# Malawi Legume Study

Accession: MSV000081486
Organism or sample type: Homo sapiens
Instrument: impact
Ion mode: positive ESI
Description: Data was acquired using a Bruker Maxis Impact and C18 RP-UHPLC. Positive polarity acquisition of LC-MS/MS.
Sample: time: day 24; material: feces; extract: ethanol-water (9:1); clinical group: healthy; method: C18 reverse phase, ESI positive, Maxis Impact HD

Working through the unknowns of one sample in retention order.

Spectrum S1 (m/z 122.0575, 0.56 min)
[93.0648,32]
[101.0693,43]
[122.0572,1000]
Best ion formula, uncertain: C5H9NNaO+. This ion alone may not settle the call.

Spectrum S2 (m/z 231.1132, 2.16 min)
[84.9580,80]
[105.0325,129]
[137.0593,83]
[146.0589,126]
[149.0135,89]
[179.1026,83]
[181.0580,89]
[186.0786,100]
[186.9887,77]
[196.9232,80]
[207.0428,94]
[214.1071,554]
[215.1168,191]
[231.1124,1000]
Likely formula C13H14N2O2 ([M+H]+, ion C13H15N2O2+).

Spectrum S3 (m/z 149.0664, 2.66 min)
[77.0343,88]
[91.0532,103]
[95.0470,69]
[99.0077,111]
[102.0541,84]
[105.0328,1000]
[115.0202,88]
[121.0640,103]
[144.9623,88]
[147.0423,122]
Small ions: 102.0541 C4H8NO2+. Formula: undetermined. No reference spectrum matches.

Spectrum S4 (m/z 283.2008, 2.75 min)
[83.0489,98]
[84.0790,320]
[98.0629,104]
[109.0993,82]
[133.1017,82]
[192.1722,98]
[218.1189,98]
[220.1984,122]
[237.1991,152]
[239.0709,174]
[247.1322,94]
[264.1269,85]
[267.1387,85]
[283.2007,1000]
Small ions: 133.1017 C10H13+. Formula: undetermined. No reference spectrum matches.

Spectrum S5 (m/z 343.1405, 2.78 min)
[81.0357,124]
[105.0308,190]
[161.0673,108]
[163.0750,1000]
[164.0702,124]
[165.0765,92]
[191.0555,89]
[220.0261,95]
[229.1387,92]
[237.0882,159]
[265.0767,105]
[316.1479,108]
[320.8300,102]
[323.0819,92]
Best ion formula, uncertain: C17H19N4O4+. Confidence 0.53.
Peaks:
- 237.0882 C11H13N2O4+
- 191.0555 C8H7N4O2+
- 165.0765 C7H9N4O+
- 164.0702 C9H10NO2+
- 163.0750 C10H11O2+
- 161.0673 C4H9N4O3+

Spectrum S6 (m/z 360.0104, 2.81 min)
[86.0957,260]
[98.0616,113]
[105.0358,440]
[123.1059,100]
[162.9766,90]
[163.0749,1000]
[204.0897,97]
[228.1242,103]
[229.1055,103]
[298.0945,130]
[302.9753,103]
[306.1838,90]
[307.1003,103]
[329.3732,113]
Small ions: 86.0957 C5H12N+. Formula: undetermined. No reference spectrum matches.

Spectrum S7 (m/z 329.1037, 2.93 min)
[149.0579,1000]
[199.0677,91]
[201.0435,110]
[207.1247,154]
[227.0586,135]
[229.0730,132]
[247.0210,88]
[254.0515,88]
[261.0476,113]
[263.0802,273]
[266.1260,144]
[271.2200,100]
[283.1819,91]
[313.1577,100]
Formula: undetermined. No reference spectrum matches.

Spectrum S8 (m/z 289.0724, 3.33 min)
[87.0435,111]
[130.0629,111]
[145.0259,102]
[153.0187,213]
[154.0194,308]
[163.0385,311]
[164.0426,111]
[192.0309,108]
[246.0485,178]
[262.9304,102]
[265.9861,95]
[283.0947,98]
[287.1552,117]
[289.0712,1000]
Best ion formula, uncertain: C15H13O6+.
